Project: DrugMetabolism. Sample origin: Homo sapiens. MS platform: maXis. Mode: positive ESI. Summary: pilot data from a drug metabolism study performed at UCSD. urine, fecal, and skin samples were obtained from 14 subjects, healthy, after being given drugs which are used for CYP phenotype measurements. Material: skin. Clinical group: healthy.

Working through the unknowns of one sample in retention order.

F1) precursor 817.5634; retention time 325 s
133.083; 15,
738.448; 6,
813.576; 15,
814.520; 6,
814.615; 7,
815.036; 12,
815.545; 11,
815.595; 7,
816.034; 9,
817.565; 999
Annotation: Tentative composition C46H83NaO8P+. This ion alone may not settle the call.

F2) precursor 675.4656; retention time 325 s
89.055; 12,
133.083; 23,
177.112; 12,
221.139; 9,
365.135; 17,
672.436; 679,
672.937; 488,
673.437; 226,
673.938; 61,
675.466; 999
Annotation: Tentative composition C34H68NaO11+.

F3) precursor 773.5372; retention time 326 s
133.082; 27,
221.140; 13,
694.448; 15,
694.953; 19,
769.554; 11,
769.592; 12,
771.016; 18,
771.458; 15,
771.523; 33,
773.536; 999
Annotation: Tentative composition C44H79NaO7P+. This ion alone may not settle the call.

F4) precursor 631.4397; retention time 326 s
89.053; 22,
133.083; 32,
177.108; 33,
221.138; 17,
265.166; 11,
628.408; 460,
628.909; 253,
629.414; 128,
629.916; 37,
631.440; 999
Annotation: Tentative composition C32H64NaO10+.

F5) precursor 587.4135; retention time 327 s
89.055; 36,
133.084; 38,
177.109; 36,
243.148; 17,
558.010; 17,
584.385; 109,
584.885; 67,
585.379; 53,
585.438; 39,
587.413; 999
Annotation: Tentative composition C30H60NaO9+.

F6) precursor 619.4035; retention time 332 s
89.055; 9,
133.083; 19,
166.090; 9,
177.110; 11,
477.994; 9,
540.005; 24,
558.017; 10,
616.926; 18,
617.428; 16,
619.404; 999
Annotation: Tentative composition C39H55O6+. This spectrum alone may not be enough to confirm it.

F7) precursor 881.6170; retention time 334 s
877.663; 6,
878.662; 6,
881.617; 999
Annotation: Tentative composition C44H90NaO15+. This ion alone may not settle the call.

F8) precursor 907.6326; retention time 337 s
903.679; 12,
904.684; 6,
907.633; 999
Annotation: Tentative composition C46H92NaO15+. This ion alone may not settle the call.

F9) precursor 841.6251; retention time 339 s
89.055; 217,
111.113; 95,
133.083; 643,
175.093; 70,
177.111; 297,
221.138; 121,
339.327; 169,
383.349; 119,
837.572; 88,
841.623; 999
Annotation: Tentative composition C44H89O14+.

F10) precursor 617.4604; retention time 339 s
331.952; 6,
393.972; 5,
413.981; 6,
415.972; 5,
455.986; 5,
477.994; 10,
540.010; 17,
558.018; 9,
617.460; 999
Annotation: Tentative composition C32H66NaO9+. This ion alone may not settle the call.

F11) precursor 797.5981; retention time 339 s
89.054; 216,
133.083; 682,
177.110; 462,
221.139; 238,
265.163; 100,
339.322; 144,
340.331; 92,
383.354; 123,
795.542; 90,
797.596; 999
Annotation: No confident match or formula.

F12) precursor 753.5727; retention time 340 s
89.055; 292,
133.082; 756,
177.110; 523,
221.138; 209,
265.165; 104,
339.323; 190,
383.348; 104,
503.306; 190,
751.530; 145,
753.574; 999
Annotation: Tentative composition C40H81O12+.

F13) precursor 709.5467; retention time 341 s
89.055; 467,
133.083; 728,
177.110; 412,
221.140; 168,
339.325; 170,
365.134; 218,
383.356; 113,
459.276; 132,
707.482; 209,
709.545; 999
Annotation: C38H77O11+; most likely C38H76O11 as [M+H]+. No structure assigned.

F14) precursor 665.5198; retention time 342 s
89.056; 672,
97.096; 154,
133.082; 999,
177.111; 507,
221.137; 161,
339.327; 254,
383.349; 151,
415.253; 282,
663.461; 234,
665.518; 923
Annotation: Tentative composition C36H73O10+. Some main peaks are unassigned, so the spectrum may be mixed.

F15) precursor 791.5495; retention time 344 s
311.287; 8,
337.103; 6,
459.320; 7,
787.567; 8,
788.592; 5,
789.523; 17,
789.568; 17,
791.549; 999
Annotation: Tentative composition C44H81NaO8P+. This ion alone may not settle the call.

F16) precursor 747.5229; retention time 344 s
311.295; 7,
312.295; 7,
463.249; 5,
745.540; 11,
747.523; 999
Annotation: Tentative composition C38H76NaO12+. This ion alone may not settle the call.

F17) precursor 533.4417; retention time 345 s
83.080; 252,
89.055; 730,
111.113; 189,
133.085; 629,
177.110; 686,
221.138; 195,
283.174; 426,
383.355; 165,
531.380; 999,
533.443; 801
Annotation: C30H61O7+; most likely C30H60O7 as [M+H]+. No structure assigned.

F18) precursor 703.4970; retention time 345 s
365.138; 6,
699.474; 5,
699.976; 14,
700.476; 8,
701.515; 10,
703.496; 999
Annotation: Ion formula C36H72NaO11+; adduct and structure open. This ion alone may not settle the call.

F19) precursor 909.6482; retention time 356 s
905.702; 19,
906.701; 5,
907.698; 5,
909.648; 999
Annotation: Tentative composition C46H94NaO15+. This ion alone may not settle the call.

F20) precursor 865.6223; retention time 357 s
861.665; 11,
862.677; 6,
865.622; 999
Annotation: Tentative composition C44H90NaO14+. This ion alone may not settle the call.

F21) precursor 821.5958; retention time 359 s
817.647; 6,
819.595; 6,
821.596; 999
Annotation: Tentative composition C42H86NaO13+. This ion alone may not settle the call.

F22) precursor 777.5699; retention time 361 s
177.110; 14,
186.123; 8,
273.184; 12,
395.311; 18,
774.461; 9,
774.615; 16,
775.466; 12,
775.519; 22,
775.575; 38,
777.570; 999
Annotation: Tentative composition C40H82NaO12+. This ion alone may not settle the call.

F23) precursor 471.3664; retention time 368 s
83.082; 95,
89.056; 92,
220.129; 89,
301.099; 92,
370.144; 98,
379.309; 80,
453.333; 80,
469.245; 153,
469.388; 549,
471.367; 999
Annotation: Tentative composition C27H51O6+. This scan alone may not settle the call.

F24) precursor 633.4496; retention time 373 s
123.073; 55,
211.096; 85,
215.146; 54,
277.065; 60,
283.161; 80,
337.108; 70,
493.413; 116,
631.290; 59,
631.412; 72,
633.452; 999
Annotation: Tentative composition C39H62NaO5+. This ion alone may not settle the call.

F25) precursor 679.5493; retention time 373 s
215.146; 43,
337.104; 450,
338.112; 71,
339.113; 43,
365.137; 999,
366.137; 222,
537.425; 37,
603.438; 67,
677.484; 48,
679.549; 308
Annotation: Tentative composition C39H76NaO7+. This ion alone may not settle the call.

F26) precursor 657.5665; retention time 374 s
165.089; 50 C10H13O2+,
242.126; 49,
339.288; 999 C21H39O3+,
340.292; 187,
357.308; 73,
373.190; 50,
603.532; 283 C39H71O4+ (3 H2O lost),
604.541; 160,
655.461; 88,
655.511; 58
Annotation: Tentative composition C39H77O7+. Confidence 0.80.

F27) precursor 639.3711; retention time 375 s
215.009; 32,
244.165; 44,
325.195; 39,
337.107; 122,
537.434; 53,
559.417; 999 C29H60NaO8+ (SO3 lost),
560.425; 531,
561.428; 90,
562.438; 37,
600.359; 33
Annotation: Tentative composition C29H60NaO11S+. This scan alone may not settle the call. Confidence 0.53.

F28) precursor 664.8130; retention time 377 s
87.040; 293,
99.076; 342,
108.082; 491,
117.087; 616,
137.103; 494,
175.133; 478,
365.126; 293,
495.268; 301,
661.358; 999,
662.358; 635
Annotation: By mass alone: 108.082 C7H10N+.

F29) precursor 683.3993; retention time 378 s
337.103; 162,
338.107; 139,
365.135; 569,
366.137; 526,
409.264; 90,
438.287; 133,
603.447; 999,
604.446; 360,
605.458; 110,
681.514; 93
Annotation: Tentative composition C31H64NaO12S+. This scan alone may not settle the call.

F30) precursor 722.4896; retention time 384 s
439.202; 132 C26H32O4P+,
495.267; 281 C30H40O4P+,
496.269; 89,
551.328; 323 C34H48O4P+,
552.332; 122,
607.390; 555 C38H56O4P+,
608.396; 177,
663.453; 999 C42H64O4P+ (C2H5NO lost),
664.457; 520,
685.436; 246
Annotation: Tentative composition C44H69NO5P+. Confidence 0.58.
